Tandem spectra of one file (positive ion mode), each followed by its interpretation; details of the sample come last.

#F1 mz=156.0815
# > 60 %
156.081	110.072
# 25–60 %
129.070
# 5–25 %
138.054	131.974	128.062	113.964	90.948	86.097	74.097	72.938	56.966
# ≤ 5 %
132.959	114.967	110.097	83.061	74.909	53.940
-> Best ion formula, uncertain: C11H10N+. Retention time: 1.3 min.

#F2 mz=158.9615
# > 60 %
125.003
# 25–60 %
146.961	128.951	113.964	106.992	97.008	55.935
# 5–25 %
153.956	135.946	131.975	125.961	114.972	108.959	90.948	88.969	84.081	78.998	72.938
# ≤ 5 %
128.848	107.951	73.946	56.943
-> Reads as inorganic or metal-containing ion. Retention time: 1.3 min.

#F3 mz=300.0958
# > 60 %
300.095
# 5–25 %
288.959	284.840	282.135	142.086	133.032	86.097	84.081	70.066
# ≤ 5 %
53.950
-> Low-mass fragments fit 86.097 C5H12N+, 84.081 C5H10N+. Often a marker: 86.097 (leucine or isoleucine immonium), 84.081 (lysine or pipecolate immonium); isomers are possible. Formula: undetermined. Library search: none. Retention time: 1.3 min.

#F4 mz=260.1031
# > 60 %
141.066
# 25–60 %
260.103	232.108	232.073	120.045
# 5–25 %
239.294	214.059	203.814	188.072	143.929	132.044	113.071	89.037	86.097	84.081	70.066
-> Losses from the precursor: CO to 232.108, C2H4 to 232.073. Ranked ion formulas (unconfirmed): C13H14N3O3+, score 0.57. If right, neutral C13H13N3O3, [M+H]+. If C13H14N3O3+: assigned ions: 232.108 C12H14N3O2+, 232.073 C11H10N3O3+, 188.072 C11H10NO2+, 141.066 C6H9N2O2+, 132.044 C8H6NO+, 120.045 C7H6NO+, 113.071 C5H9N2O+, 84.081 C5H10N+, 70.066 C4H8N+. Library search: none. Retention time: 1.3 min.

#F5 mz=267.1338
# > 60 %
267.135 [C13H19N2O4+ precursor]
# 25–60 %
221.129 [C12H17N2O2+ (loss of CH2O2)]
# 5–25 %
96.045 [C5H6NO+]	84.082 [C5H10N+]
# ≤ 5 %
207.040	192.105	168.065 [C8H10NO3+ (loss of C5H9NO)]	121.084	120.081 [C8H10N+]	116.072 [C5H10NO2+]	101.060 [C5H9O2+]	86.097 [C5H12N+]	70.066 [C4H8N+]	56.050 [C3H6N+]
-> Ion C13H19N2O4+, likely [M+H]+ of C13H18N2O4; structure open. Class: Carboxylic acids and derivatives. Retention time: 1.3 min.
Possible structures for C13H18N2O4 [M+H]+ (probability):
- 0.23 4-methyl-2-[(2-pyridin-3-yloxyacetyl)amino]pentanoic acid, CC(C)CC(NC(=O)COc1cccnc1)C(=O)O
- 0.77 not listed

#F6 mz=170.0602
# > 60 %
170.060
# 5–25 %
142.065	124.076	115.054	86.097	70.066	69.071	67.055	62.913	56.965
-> Best ion formula, uncertain: C11H8NO+. Retention time: 1.4 min.

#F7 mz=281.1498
# > 60 %
281.150 [C14H21N2O4+ precursor]
# 5–25 %
235.179	144.102 [C7H14NO2+]	101.060 [C5H9O2+]	86.097 [C5H12N+]	84.082 [C5H10N+]	70.066 [C4H8N+]
# ≤ 5 %
112.973	60.014
-> Best ion formula, uncertain: C14H21N2O4+. A better scan would help confirm this. Retention time: 1.4 min.

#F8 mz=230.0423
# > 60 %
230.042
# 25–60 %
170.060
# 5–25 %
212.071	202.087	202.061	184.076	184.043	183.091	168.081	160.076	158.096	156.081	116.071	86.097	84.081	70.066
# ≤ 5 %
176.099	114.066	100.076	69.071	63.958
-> Low-mass fragments fit 116.071 C5H10NO2+, 114.066 C4H8N3O+, 70.066 C4H8N+. Often a marker: 70.066 (proline immonium); isomers are possible. Formula: undetermined. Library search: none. Retention time: 1.4 min.

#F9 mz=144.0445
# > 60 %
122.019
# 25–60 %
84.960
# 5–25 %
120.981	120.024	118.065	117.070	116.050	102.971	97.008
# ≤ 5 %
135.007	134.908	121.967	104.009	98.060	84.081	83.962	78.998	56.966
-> Best ion formula, uncertain: C9H6NO+. A better scan would help confirm this. Some main peaks are unassigned, so the spectrum may be mixed. Retention time: 1.4 min.

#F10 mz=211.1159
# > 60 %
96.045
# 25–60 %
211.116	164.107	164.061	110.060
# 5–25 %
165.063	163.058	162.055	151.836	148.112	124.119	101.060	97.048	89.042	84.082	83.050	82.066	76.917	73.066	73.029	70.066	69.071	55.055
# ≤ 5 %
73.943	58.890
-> Best ion formula, uncertain: C11H16NO3+. What was isolated is the M+1 isotope of that ion. Retention time: 1.4 min.

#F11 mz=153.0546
# > 60 %
107.050 [C7H7O+ (loss of CH2O2)]
# 5–25 %
153.055 [C8H9O3+ precursor]	129.979	126.092	111.969	111.045 [C6H7O2+ (loss of C2H2O)]	110.061	93.070	79.055 [C6H7+ (loss of C2H2O3)]	70.943	56.966
# ≤ 5 %
106.065	99.940	95.049	84.081
-> Best ion formula, uncertain: C8H9O3+. The call may need more than this one scan. Retention time: 1.4 min.
Possible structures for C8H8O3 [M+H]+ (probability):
- 0.18 4-hydroxyphenylacetic acid, O=C(O)Cc1ccc(O)cc1
- 0.06 Phenoxyacetic acid, O=C(O)COc1ccccc1
- 0.76 not listed

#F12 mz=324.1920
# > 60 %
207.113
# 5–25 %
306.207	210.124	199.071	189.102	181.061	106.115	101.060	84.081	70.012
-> Low-mass fragments fit 101.060 C5H9O2+, 84.081 C5H10N+. Often a marker: 84.081 (lysine or pipecolate immonium); isomers are possible. Ranked ion formulas (unconfirmed): C16H26N3O4+, score 0.30. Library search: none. Retention time: 1.5 min.

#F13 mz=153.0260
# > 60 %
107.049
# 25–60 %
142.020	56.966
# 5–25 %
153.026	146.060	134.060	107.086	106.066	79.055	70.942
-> Low-mass fragments fit 107.049 C7H7O+, 79.055 C6H7+. Formula: undetermined. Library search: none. Retention time: 1.5 min.

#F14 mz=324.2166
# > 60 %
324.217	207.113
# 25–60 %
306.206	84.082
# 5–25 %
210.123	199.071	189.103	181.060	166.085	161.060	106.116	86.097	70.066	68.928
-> Best ion formula, uncertain: C18H30NO4+. The call may need more than this one scan. Retention time: 1.5 min.

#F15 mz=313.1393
# > 60 %
278.102 [C14H16NO5+ (loss of H2O + NH3)]	236.092 [C12H14NO4+ (loss of C2H7NO2)]
# 25–60 %
260.091 [C14H14NO4+ (loss of 2 H2O + NH3)]	218.081 [C12H12NO3+ (loss of C2H9NO3)]	208.097 [C11H14NO3+]	192.102 [C11H14NO2+]
# 5–25 %
279.106	253.118 [C12H17N2O4+ (loss of C2H4O2)]	250.108 [C13H16NO4+ (loss of CH5NO2)]	237.094	236.115	235.108 [C12H15N2O3+ (loss of C2H6O3)]	234.113 [C13H16NO3+ (loss of CH5NO3)]	232.097 [C13H14NO3+ (loss of CH7NO3)]	217.097 [C12H13N2O2+ (loss of C2H8O4)]	210.112 [C11H16NO3+]	190.087 [C11H12NO2+]	180.102 [C10H14NO2+]	162.091 [C10H12NO+]	101.060 [C5H9O2+]	84.081 [C5H10N+]
# ≤ 5 %
188.106	164.108 [C10H14NO+]	83.050 [C5H7O+]	70.066 [C4H8N+]
-> Ion C14H21N2O6+, likely [M+H]+ of C14H20N2O6; structure open. Retention time: 1.6 min.

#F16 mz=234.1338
# > 60 %
104.071 [C4H10NO2+]
# 5–25 %
234.132 [C10H20NO5+ precursor]	216.123 [C10H18NO4+ (loss of H2O)]	202.106	95.050 [C6H7O+]	88.040 [C3H6NO2+]	86.097 [C5H12N+]	85.066 [C5H9O+]	84.082 [C5H10N+]
# ≤ 5 %
184.099	90.055 [C3H8NO2+]	83.120	70.066 [C4H8N+]	67.090	51.953	51.900
-> Tentatively Methyl pantothenate, COC(=O)CCNC(=O)C(O)C(C)(C)CO (C10H19NO5, [M+H]+). Class: Carboxylic acids and derivatives. Retention time: 1.6 min.
Possible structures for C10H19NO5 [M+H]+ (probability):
- 0.64 Methyl pantothenate, COC(=O)CCNC(=O)C(O)C(C)(C)CO
- 0.36 not listed

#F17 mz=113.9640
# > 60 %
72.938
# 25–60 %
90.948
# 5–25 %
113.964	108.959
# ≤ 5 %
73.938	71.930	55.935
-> Probably not a sample metabolite as such: iron adduct ion, FeC2H4NO+. Retention time: 1.6 min.

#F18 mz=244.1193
# > 60 %
180.102 [C10H14NO2+ (loss of CH2O2 + H2O)]
# 25–60 %
226.108 [C11H16NO4+ (loss of H2O)]	196.108	86.097 [C5H12N+]
# 5–25 %
244.117 [C11H18NO5+ precursor]	198.112	110.915	84.081 [C5H10N+]	74.093	72.082 [C4H10N+]	70.066 [C4H8N+]	68.922
-> Ion C11H18NO5+, likely [M+H]+ of C11H17NO5; structure open. Retention time: 1.6 min.

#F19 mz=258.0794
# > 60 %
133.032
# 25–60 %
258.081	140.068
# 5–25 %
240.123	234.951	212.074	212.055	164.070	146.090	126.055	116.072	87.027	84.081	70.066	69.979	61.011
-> Low-mass fragments fit 126.055 C6H8NO2+, 84.081 C5H10N+. Formula: undetermined. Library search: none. Retention time: 1.7 min.

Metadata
Source: Rattus norvegicus
Acquired on: Q Exactive
Sample metadata: material: feces; method: C18 reverse phase, positive mode, Q Exactive; time: time point 1; strain: Sprague Dawley; latitude and longitude as deposited: 42.06 N, 87.67 W; treatment: control diet; extract: methanol-water methanol-water (1:1)
Dataset: ONR Primary - Stool and Plasma
